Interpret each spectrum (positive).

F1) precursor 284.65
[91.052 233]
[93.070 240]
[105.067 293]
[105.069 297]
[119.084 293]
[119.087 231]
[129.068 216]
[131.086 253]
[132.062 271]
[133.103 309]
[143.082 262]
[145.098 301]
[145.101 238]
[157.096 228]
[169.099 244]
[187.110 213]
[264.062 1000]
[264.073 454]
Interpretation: Not annotated. Retention time: 18.2 min.

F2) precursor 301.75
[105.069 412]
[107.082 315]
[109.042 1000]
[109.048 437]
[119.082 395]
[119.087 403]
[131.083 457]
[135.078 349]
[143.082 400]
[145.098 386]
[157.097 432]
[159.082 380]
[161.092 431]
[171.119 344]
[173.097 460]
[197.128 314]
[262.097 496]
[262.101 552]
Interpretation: No annotation. Retention time: 18.2 min.

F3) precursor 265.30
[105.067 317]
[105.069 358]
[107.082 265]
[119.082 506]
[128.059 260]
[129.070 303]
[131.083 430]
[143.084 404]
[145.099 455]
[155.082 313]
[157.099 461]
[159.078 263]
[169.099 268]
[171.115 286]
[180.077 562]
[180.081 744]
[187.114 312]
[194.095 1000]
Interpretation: Unassigned. Retention time: 18.2 min.

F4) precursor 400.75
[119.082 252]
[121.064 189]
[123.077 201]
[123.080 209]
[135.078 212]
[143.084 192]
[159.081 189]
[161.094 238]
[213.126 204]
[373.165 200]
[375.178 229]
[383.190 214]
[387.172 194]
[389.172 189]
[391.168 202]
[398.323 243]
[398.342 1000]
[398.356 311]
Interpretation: Fragments with one fitting formula: 123.080 C8H11O+. Retention time: 18.2 min.

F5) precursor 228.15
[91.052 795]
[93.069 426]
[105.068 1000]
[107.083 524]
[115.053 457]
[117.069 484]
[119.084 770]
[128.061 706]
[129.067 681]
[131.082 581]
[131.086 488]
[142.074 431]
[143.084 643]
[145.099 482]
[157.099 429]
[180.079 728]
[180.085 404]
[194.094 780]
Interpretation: No annotation. Retention time: 18.2 min.

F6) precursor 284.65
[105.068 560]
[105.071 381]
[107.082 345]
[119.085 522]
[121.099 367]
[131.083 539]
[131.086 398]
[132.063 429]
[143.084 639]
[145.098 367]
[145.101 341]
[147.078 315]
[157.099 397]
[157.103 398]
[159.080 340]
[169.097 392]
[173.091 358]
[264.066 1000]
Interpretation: Unassigned. Retention time: 18.2 min.

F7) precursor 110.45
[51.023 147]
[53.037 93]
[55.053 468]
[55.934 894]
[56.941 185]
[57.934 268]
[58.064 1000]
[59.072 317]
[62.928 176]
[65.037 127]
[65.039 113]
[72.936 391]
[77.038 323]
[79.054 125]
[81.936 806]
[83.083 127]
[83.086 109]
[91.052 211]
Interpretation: No confident match or formula. Retention time: 18.2 min.

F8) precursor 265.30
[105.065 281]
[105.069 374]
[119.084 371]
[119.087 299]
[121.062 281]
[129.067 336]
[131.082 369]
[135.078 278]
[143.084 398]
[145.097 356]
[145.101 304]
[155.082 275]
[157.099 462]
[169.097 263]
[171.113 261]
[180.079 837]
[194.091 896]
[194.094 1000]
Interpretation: Unassigned. Retention time: 18.2 min.

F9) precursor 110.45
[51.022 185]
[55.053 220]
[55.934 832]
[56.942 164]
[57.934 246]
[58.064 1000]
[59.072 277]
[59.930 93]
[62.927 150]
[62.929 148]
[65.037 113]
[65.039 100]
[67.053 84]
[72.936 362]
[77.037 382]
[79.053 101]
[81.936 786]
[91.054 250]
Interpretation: Unknown. Retention time: 18.2 min.

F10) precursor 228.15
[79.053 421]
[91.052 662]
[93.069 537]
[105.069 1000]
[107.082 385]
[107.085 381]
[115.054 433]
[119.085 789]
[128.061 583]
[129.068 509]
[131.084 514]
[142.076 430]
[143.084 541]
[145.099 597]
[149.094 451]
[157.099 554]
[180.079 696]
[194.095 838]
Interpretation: Fragments with one fitting formula: 119.085 C9H11+, 115.054 C9H7+. Retention time: 18.2 min.

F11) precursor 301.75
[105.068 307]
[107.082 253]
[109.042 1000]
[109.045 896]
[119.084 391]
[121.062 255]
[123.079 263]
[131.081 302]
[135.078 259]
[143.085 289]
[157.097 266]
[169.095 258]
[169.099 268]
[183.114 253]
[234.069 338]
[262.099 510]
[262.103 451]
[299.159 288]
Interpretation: No annotation. Retention time: 18.2 min.

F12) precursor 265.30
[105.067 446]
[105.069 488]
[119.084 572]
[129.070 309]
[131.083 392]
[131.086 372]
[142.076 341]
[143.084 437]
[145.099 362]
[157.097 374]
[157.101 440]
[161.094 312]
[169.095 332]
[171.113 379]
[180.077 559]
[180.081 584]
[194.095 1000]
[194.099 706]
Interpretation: No confident match or formula. Retention time: 18.2 min.

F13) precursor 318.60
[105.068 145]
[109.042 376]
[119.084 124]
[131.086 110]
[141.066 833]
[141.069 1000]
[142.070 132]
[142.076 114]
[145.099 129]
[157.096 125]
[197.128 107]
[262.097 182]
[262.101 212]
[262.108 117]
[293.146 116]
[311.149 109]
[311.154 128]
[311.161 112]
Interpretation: Not annotated. Retention time: 18.2 min.

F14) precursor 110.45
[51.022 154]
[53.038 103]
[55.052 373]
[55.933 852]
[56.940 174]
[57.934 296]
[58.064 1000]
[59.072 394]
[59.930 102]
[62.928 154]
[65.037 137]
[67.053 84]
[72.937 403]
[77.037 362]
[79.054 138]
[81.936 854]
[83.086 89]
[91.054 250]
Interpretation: Unassigned. Retention time: 18.2 min.

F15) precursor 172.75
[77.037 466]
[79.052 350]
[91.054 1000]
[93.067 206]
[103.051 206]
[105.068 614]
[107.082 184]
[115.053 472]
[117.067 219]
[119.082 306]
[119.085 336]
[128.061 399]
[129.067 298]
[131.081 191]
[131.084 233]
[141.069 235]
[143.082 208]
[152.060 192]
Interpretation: Not annotated. Retention time: 18.2 min.

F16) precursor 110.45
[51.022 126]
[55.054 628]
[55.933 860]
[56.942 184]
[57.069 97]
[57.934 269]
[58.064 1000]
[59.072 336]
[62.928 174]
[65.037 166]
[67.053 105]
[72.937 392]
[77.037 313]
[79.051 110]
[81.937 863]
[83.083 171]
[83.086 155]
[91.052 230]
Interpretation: Unknown. Retention time: 18.2 min.

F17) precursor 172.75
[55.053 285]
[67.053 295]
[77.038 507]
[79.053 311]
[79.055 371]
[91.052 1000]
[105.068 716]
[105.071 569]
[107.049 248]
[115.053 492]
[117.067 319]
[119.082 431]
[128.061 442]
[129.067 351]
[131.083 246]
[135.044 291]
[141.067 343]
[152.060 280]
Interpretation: No annotation. Retention time: 18.2 min.

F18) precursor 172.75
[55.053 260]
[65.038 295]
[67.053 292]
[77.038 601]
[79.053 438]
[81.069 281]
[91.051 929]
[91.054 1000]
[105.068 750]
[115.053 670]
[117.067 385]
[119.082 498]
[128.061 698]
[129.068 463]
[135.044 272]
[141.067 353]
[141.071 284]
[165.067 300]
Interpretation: Unassigned. Retention time: 18.2 min.

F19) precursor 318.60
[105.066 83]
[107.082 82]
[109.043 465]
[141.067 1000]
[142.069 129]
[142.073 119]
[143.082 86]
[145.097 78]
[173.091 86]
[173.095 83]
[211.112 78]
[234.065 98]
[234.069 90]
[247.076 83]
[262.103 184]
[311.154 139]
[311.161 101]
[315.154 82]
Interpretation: Fragments with one fitting formula: 107.082 C3H11N2O2+. Retention time: 18.2 min.

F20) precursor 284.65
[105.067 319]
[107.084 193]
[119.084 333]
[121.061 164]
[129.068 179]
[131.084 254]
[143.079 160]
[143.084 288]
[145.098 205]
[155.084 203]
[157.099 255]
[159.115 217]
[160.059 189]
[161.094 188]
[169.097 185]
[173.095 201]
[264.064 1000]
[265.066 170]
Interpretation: No annotation. Retention time: 18.2 min.

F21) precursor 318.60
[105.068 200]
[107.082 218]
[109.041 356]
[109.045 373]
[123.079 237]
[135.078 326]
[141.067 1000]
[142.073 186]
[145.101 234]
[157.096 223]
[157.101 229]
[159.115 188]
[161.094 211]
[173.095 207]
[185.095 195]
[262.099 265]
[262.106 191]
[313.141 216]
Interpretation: No confident match or formula. Retention time: 18.2 min.

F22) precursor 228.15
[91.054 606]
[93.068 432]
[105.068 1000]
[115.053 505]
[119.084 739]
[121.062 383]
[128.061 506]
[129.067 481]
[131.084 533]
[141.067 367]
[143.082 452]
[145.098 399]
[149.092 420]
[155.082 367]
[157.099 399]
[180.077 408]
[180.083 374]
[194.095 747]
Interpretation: No confident match or formula. Retention time: 18.2 min.

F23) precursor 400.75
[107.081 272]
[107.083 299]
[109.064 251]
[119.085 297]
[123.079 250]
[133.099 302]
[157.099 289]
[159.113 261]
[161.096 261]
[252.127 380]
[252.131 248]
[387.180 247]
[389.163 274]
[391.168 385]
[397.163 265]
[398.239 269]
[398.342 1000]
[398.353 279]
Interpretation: Fragments with one fitting formula: 159.113 C7H15N2O2+, 119.085 C9H11+. Retention time: 18.2 min.

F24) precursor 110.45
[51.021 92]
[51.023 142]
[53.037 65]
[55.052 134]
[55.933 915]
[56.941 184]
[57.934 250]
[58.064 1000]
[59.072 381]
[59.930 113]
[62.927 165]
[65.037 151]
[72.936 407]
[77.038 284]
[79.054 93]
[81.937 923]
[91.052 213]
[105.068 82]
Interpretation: No annotation. Retention time: 18.2 min.

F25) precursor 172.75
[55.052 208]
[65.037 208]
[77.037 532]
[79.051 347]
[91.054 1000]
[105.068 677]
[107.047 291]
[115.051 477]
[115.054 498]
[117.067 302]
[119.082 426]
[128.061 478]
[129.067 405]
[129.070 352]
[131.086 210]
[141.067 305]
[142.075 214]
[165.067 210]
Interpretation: No annotation. Retention time: 18.2 min.

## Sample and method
Source given for the study: Water
Study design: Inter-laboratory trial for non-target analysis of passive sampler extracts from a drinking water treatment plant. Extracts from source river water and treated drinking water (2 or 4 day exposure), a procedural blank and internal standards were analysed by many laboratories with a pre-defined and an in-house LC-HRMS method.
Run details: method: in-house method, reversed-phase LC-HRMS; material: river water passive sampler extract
